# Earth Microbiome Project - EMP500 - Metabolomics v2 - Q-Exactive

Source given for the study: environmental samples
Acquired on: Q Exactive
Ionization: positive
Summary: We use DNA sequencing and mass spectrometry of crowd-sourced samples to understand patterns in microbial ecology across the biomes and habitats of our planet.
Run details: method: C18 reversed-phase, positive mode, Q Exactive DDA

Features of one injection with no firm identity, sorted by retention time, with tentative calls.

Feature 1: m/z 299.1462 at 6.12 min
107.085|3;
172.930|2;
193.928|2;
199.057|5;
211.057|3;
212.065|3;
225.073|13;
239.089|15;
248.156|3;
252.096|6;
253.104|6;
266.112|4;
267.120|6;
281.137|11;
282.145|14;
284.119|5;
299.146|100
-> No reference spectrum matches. Formula candidates: C19H23OS+ (score 0.25, explains 56%). Neutral losses: CH4O to 267.120, C2H6O to 253.104. Low-mass fragments fit 107.085 C8H11+.

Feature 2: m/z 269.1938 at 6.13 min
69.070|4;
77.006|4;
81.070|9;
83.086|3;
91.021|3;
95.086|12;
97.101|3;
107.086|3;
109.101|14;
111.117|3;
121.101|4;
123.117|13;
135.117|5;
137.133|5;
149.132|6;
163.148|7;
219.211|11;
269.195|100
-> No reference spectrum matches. Formula candidates: C16H29OS+ (score 0.27, explains 88%). Low-mass fragments fit 163.148 C12H19+, 137.133 C10H17+, 135.117 C10H15+, 123.117 C9H15+, 121.101 C9H13+, 111.117 C8H15+, 109.101 C8H13+, 107.086 C8H11+, 97.101 C7H13+, 95.086 C7H11+, 83.086 C6H11+, 81.070 C6H9+, 69.070 C5H9+.

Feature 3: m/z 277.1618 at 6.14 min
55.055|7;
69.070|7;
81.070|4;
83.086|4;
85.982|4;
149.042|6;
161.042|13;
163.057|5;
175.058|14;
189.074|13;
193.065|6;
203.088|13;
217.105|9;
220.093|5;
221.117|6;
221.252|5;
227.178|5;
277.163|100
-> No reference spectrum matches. No confident formula. Low-mass fragments fit 83.086 C6H11+, 81.070 C6H9+, 69.070 C5H9+, 55.055 C4H7+.

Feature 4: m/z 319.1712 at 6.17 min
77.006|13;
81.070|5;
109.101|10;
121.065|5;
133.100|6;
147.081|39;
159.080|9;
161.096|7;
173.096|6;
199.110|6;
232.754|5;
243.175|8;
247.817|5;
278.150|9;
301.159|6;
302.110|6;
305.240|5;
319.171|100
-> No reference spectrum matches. No confident formula. Low-mass fragments fit 121.065 C8H9O+, 109.101 C8H13+, 81.070 C6H9+.

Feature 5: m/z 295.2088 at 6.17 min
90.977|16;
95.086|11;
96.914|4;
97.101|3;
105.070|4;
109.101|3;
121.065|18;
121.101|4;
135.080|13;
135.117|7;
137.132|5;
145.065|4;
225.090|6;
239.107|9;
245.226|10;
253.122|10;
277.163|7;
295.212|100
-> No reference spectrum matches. No confident formula. Low-mass fragments fit 137.132 C10H17+, 135.117 C10H15+, 135.080 C9H11O+, 121.101 C9H13+, 121.065 C8H9O+, 105.070 C8H9+, 97.101 C7H13+, 95.086 C7H11+.

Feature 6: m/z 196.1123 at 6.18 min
72.937|2;
90.948|1;
113.964|12;
131.974|8;
167.073|3;
168.081|7 "C12H10N+ (C2H4 lost)";
180.081|1;
181.089|32 "C13H11N+•";
196.112|100 "C14H14N+ (precursor)"
-> Likely formula C14H13N ([M+H]+, ion C14H14N+). (p = 0.74)

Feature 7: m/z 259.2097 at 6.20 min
55.055|12 "C4H7+";
57.070|23 "C4H9+";
58.066|20;
69.070|38 "C5H9+";
71.086|20 "C5H11+";
77.006|6 "C2H5OS+";
81.070|9 "C6H9+";
83.086|37 "C6H11+";
85.101|7 "C6H13+";
95.086|10 "C7H11+";
97.101|26 "C7H13+";
105.037|5 "C4H9OS+";
111.117|10 "C8H15+";
115.058|5 "C6H11S+";
163.076|6;
241.158|9;
244.087|6;
259.209|100 "C15H31OS+ (precursor)"
-> Ion formula probably C15H31OS+. (p = 0.59)

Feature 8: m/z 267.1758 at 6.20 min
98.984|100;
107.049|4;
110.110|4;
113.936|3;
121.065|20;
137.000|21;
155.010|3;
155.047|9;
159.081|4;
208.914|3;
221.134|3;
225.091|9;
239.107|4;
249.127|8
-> Ion formula probably C14H28NaOS+. Another ion of the same compound would help confirm this.

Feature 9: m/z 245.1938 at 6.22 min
55.055|5 "C4H7+";
57.070|14 "C4H9+";
62.990|15 "CH3OS+";
69.070|14 "C5H9+";
71.086|12 "C5H11+";
77.006|4 "C2H5OS+";
81.070|2 "C6H9+";
83.086|11 "C6H11+";
85.101|7 "C6H13+";
91.021|6 "C3H7OS+";
97.101|7 "C7H13+";
119.053|5 "C5H11OS+";
133.068|3 "C6H13OS+";
175.115|3 "C9H19OS+ (C5H10 lost)";
189.131|4 "C10H21OS+ (C4H8 lost)";
227.143|14;
230.108|3;
245.194|100 "C14H29OS+ (precursor)"
-> Likely formula C14H28OS ([M+H]+, ion C14H29OS+). (p = 0.77)

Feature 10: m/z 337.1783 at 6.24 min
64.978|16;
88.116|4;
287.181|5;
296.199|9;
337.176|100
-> Ion formula C20H26NaO3+; adduct and structure open. Another ion of the same compound would help confirm this.

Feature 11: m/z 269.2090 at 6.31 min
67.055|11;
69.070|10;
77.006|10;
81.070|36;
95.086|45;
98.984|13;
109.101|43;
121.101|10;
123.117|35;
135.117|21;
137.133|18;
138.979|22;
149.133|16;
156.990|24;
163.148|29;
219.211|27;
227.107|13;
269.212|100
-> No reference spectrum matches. No confident formula. Low-mass fragments fit 135.117 C10H15+, 121.101 C9H13+, 69.070 C5H9+, 67.055 C5H7+.

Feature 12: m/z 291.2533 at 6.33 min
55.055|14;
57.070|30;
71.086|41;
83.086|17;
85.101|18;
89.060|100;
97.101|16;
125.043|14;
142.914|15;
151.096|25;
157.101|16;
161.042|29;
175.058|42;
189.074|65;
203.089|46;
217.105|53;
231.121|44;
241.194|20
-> Likely formula C16H34O4 ([M+H]+, ion C16H35O4+).

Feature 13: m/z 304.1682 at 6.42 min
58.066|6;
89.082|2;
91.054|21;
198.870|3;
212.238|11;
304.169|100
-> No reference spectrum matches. No confident formula. Low-mass fragments fit 91.054 C7H7+, 58.066 C3H8N+.

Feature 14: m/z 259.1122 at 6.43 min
55.055|31 "C4H7+";
57.070|52 "C4H9+";
62.990|7 "CH3OS+";
69.070|94 "C5H9+";
71.086|57 "C5H11+";
77.006|11 "C2H5OS+";
81.070|18 "C6H9+";
83.086|100 "C6H11+";
85.101|35 "C6H13+";
95.086|14 "C7H11+";
97.101|88 "C7H13+";
101.042|12 "C5H9S+";
109.101|10 "C8H13+";
111.117|30 "C8H15+";
115.058|12 "C6H11S+";
125.133|13 "C9H17+";
241.198|8;
259.112|63 "C11H19N2O3S+ (precursor)"
-> Ion formula probably C11H19N2O3S+. (p = 0.69)

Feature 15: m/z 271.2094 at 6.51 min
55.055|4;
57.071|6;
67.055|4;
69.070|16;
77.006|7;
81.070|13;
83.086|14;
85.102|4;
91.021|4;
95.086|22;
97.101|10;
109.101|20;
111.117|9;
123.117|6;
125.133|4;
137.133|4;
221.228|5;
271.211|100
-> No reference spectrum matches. Formula candidates: C16H31OS+ (score 0.48, explains 73%). Low-mass fragments fit 123.117 C9H15+, 111.117 C8H15+, 109.101 C8H13+, 97.101 C7H13+, 95.086 C7H11+, 85.102 C6H13+, 83.086 C6H11+, 81.070 C6H9+, 69.070 C5H9+, 67.055 C5H7+.
